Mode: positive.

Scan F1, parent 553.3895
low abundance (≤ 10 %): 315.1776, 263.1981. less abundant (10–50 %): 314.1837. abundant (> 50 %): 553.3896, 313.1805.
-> C30H58NaO5S+; most likely C30H58O5S as [M+Na]+. No structure assigned. It comes off at 6.6 min.

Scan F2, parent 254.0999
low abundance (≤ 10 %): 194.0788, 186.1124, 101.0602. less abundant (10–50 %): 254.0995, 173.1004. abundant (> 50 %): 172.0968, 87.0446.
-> Tentatively 2-[acetyl(2-acetyloxyethyl)amino]ethyl acetate, CC(=O)OCCN(CCOC(C)=O)C(C)=O (C10H17NO5, [M+Na]+). Class: Carboxylic acids and derivatives. It comes off at 6.6 min.
Ranked candidates for C10H17NO5 [M+Na]+: 2-[acetyl(2-acetyloxyethyl)amino]ethyl acetate, CC(=O)OCCN(CCOC(C)=O)C(C)=O (65%); not listed (35%)
Peak assignments: 87.0446: C4H7O2+; 101.0602: C5H9O2+; 172.0968: C8H14NO3+ (loss of C2H3NaO2); 186.1124: C9H16NO3+ (loss of CHNaO2); 194.0788: C8H13NNaO3+ (loss of C2H4O2); 254.0995: C10H17NNaO5+ precursor

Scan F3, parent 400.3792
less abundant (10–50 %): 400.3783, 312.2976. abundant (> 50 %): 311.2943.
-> [M]+ of C24H50NO3; a weak lead is 2-hydroxyethyl-dimethyl-(2-octadecanoyloxyethyl)azanium, CCCCCCCCCCCCCCCCCC(=O)OCC[N+](C)(C)CCO or something close to it. It comes off at 6.5 min.
Ranked candidates for C24H50NO3 [M]+: 2-hydroxyethyl-dimethyl-(2-octadecanoyloxyethyl)azanium, CCCCCCCCCCCCCCCCCC(=O)OCC[N+](C)(C)CCO (59%); not listed (41%)
Peak assignments: 311.2943: C20H39O2+ (loss of C4H11NO); 400.3783: C24H50NO3+ precursor

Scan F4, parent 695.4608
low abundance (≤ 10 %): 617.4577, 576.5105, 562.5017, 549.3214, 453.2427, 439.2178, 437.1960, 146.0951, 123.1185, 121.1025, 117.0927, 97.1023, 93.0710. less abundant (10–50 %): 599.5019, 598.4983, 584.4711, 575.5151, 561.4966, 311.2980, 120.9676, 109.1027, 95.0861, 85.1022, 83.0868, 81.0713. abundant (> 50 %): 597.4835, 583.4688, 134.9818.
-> Best ion formula, uncertain: C37H69NaO8P+. A better scan would help confirm this. It comes off at 6.5 min.

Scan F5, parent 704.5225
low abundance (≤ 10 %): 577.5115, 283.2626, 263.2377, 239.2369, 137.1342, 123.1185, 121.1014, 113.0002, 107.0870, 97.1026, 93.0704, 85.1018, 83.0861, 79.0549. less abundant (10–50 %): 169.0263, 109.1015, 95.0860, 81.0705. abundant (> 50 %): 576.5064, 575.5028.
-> The ion is C38H75NO8P+. Class: Glycerophospholipids. It comes off at 6.5 min.
Peak assignments: 79.0549: C6H7+; 81.0705: C6H9+; 83.0861: C6H11+; 85.1018: C6H13+; 93.0704: C7H9+; 95.0860: C7H11+; 109.1015: C8H13+; 113.0002: CH6O4P+; 121.1014: C9H13+; 169.0263: C4H10O5P+; 239.2369: C16H31O+; 263.2377: C18H31O+

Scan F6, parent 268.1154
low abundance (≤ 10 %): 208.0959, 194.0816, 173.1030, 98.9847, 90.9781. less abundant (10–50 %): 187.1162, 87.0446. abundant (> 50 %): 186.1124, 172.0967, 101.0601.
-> C11H19NNaO5+; most likely C11H19NO5 as [M+Na]+. No structure assigned. Class: Carboxylic acids and derivatives. Another ion of the same compound would help confirm this. It comes off at 6.6 min.
Peak assignments: 87.0446: C4H7O2+; 101.0601: C5H9O2+; 172.0967: C8H14NO3+ (loss of C3H5NaO2); 186.1124: C9H16NO3+ (loss of C2H3NaO2); 194.0816: C10H12NO3+ (loss of CH7NaO2)

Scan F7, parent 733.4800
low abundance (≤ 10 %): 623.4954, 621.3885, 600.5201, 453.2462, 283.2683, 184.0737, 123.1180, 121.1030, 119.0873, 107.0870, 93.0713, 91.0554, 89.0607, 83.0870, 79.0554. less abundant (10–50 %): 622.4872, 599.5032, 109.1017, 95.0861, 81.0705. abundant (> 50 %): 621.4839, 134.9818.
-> [M+Na]+ of C40H71O8P; a weak lead is CCCCCC=CCC=CCCCCCCCC(=O)OCC(COP(=O)(O)OC)OC(=O)CCCCCCCC=CCC=CCCCCC or something close to it. A better scan would help confirm this. It comes off at 6.7 min.
Ranked candidates for C40H71O8P [M+Na]+: CCCCCC=CCC=CCCCCCCCC(=O)OCC(COP(=O)(O)OC)OC(=O)CCCCCCCC=CCC=CCCCCC (57%); CCC=CCC=CCC=CCCCCCCCCCC(=O)OC(COC(=O)CCCCCCCC=CCCCCCC)COP(=O)(O)OC (3%); not listed (40%)
Peak assignments: 79.0554: C6H7+; 81.0705: C6H9+; 95.0861: C7H11+; 109.1017: C8H13+; 123.1180: C9H15+; 134.9818: CH5NaO4P+

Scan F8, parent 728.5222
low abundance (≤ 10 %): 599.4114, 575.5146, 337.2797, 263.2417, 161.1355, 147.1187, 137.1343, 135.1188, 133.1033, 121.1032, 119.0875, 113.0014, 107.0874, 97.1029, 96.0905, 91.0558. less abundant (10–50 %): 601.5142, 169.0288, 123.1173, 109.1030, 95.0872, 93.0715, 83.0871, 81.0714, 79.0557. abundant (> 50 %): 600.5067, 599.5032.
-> [M+NH4]+ of C40H71O8P; a weak lead is CCCCCC=CCC=CCCCCCCCC(=O)OCC(COP(=O)(O)OC)OC(=O)CCCCCCCC=CCC=CCCCCC or something close to it. A better scan would help confirm this. It comes off at 6.7 min.
Ranked candidates for C40H71O8P [M+NH4]+: CCCCCC=CCC=CCCCCCCCC(=O)OCC(COP(=O)(O)OC)OC(=O)CCCCCCCC=CCC=CCCCCC (69%); not listed (31%)
Peak assignments: 123.1173: C9H15+; 599.5032: C39H67O4+

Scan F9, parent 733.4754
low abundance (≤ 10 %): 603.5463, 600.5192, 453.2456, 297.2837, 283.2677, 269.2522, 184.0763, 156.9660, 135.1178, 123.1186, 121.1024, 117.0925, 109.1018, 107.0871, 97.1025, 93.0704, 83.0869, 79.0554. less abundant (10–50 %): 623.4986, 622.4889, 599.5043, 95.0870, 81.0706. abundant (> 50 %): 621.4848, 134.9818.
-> [M+Na]+ of C40H71O8P; a weak lead is CCCCCC=CCC=CCCCCCCCC(=O)OCC(COP(=O)(O)OC)OC(=O)CCCCCCCC=CCC=CCCCCC or something close to it. A better scan would help confirm this. It comes off at 6.6 min.
Ranked candidates for C40H71O8P [M+Na]+: CCCCCC=CCC=CCCCCCCCC(=O)OCC(COP(=O)(O)OC)OC(=O)CCCCCCCC=CCC=CCCCCC (57%); CCC=CCC=CCC=CCCCCCCCCCC(=O)OC(COC(=O)CCCCCCCC=CCCCCCC)COP(=O)(O)OC (3%); not listed (40%)
Peak assignments: 81.0706: C6H9+; 93.0704: C7H9+; 109.1018: C8H13+; 134.9818: CH5NaO4P+; 156.9660: C3H3NaO4P+

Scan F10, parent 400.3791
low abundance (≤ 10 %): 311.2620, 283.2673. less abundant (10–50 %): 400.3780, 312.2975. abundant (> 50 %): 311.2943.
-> [M]+ of C24H50NO3; a weak lead is 2-hydroxyethyl-dimethyl-(2-octadecanoyloxyethyl)azanium, CCCCCCCCCCCCCCCCCC(=O)OCC[N+](C)(C)CCO or something close to it. A better scan would help confirm this. It comes off at 6.6 min.
Ranked candidates for C24H50NO3 [M]+: 2-hydroxyethyl-dimethyl-(2-octadecanoyloxyethyl)azanium, CCCCCCCCCCCCCCCCCC(=O)OCC[N+](C)(C)CCO (52%); not listed (48%)
Peak assignments: 311.2943: C20H39O2+ (loss of C4H11NO); 400.3780: C24H50NO3+ precursor

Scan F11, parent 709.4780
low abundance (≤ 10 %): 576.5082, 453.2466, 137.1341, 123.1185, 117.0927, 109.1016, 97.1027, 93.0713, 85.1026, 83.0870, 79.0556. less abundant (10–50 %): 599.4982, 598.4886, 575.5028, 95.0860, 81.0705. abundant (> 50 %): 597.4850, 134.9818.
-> [M+Na]+ of C38H71O8P; a weak lead is CCCCCC=CCC=CCCCCCCCCCC(=O)OC(COC(=O)CCCCCCCCCCCCC)COP(=O)(O)OC or something close to it. Class: Glycerophospholipids. It comes off at 6.6 min.
Ranked candidates for C38H71O8P [M+Na]+: CCCCCC=CCC=CCCCCCCCC(=O)OC(COC(=O)CCCCCCCCCCCCCCC)COP(=O)(O)OC (21%); CCCC=CCC=CCCCCCCCC(=O)OC(COC(=O)CCCCCCCCCCCCCCCCC)COP(=O)(O)OC (4%); CCCCCC=CCC=CCCCCCCCCCC(=O)OC(COC(=O)CCCCCCCCCCCCC)COP(=O)(O)OC (3%); CCCCCCC=CCC=CCCCCCCCC(=O)OC(COC(=O)CCCCCCCCCCCCCC)COP(=O)(O)OC (3%); not listed (69%)
Peak assignments: 81.0705: C6H9+; 95.0860: C7H11+; 109.1016: C8H13+; 134.9818: CH5NaO4P+; 575.5028: C35H68NaO4+

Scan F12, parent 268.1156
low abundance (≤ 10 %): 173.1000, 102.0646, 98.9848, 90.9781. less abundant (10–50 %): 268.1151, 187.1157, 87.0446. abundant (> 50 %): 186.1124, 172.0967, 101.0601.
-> C11H19NNaO5+; most likely C11H19NO5 as [M+Na]+. No structure assigned. Class: Carboxylic acids and derivatives. Another ion of the same compound would help confirm this. It comes off at 6.5 min.
Peak assignments: 87.0446: C4H7O2+; 101.0601: C5H9O2+; 172.0967: C8H14NO3+ (loss of C3H5NaO2); 186.1124: C9H16NO3+ (loss of C2H3NaO2); 268.1151: C11H19NNaO5+ precursor

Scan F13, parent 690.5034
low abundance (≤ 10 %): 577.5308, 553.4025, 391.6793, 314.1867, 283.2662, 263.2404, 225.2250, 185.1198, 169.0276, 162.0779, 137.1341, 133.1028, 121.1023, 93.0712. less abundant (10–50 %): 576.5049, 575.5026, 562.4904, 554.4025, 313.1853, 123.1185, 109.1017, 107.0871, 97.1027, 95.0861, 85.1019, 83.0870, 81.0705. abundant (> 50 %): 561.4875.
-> C37H73NO8P+; most likely C37H69O8P as [M+NH4]+. No structure assigned. Class: Glycerophospholipids. It comes off at 6.6 min.
Ranked candidates for C37H69O8P [M+NH4]+: CCCCCC=CCC=CCCCCCCCC(=O)OC(COC(=O)CCCCCCCCCCCCCC)COP(=O)(O)OC (26%); CCCCCCC=CCCCCCCCC(=O)OCC(COP(=O)(O)OC)OC(=O)CCCCCCCC=CCCCCCCC (5%); not listed (69%)
Peak assignments: 81.0705: C6H9+; 85.1019: C6H13+; 95.0861: C7H11+; 109.1017: C8H13+; 561.4875: C36H65O4+

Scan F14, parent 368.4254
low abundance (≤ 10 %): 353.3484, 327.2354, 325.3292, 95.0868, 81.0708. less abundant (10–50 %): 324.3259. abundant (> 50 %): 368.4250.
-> Best ion formula, uncertain: C25H54N+. A better scan would help confirm this. It comes off at 6.5 min.

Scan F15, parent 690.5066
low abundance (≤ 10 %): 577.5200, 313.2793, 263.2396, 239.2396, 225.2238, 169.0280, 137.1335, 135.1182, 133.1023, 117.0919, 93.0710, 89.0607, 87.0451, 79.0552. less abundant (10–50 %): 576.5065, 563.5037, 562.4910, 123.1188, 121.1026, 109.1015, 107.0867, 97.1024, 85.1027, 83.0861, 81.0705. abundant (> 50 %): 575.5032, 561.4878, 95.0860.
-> C37H73NO8P+; most likely C37H69O8P as [M+NH4]+. No structure assigned. Class: Glycerophospholipids. It comes off at 6.5 min.
Peak assignments: 79.0552: C6H7+; 81.0705: C6H9+; 83.0861: C6H11+; 87.0451: C4H7O2+; 93.0710: C7H9+; 95.0860: C7H11+; 97.1024: C7H13+; 107.0867: C8H11+; 109.1015: C8H13+; 117.0919: C6H13O2+; 133.1023: C10H13+; 135.1182: C10H15+; 137.1335: C10H17+; 561.4878: C36H65O4+; 563.5037: C36H67O4+

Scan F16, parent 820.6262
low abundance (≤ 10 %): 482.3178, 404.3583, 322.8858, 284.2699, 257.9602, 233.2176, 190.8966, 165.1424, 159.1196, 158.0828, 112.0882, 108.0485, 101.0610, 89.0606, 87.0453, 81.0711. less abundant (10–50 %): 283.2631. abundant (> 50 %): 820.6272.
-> Probably HexCer 40:2;O3, C46H87NO9, as [M+Na]+. Another ion of the same compound would help confirm this. It comes off at 6.5 min.
Peak assignments: 81.0711: C6H9+; 87.0453: C4H7O2+; 283.2631: C18H35O2+; 820.6272: C46H87NNaO9+ precursor

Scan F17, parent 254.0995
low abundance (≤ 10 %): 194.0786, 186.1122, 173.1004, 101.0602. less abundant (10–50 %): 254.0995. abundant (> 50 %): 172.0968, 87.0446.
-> Tentatively 2-[acetyl(2-acetyloxyethyl)amino]ethyl acetate, CC(=O)OCCN(CCOC(C)=O)C(C)=O (C10H17NO5, [M+Na]+). Class: Carboxylic acids and derivatives. It comes off at 6.7 min.
Ranked candidates for C10H17NO5 [M+Na]+: 2-[acetyl(2-acetyloxyethyl)amino]ethyl acetate, CC(=O)OCCN(CCOC(C)=O)C(C)=O (65%); not listed (35%)
Peak assignments: 87.0446: C4H7O2+; 101.0602: C5H9O2+; 172.0968: C8H14NO3+ (loss of C2H3NaO2); 186.1122: C9H16NO3+ (loss of CHNaO2); 194.0786: C8H13NNaO3+ (loss of C2H4O2); 254.0995: C10H17NNaO5+ precursor

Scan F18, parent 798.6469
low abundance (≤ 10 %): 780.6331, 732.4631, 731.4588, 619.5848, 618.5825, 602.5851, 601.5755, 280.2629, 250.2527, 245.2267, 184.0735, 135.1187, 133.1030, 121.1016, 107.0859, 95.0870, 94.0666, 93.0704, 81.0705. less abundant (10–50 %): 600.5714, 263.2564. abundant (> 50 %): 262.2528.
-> A weak lead: HexCer 40:2;O3, C46H87NO9, [M+H]+. It comes off at 6.5 min.
Peak assignments: 81.0705: C6H9+; 121.1016: C9H13+; 262.2528: C18H32N+; 618.5825: C40H76NO3+; 619.5848: C44H75O+

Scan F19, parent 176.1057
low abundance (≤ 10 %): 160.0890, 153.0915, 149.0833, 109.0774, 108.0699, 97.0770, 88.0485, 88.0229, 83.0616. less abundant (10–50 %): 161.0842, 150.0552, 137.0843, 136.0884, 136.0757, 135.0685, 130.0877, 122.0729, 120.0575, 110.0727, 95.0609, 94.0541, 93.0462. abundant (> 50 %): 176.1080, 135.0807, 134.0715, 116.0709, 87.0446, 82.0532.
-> Best ion formula, uncertain: C11H14NO+. It comes off at 6.6 min.

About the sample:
MS platform: Q-Exactive
This injection: method: Q-Exactive LC-MS/MS; run type: blank
Data set: 3D-Maize I
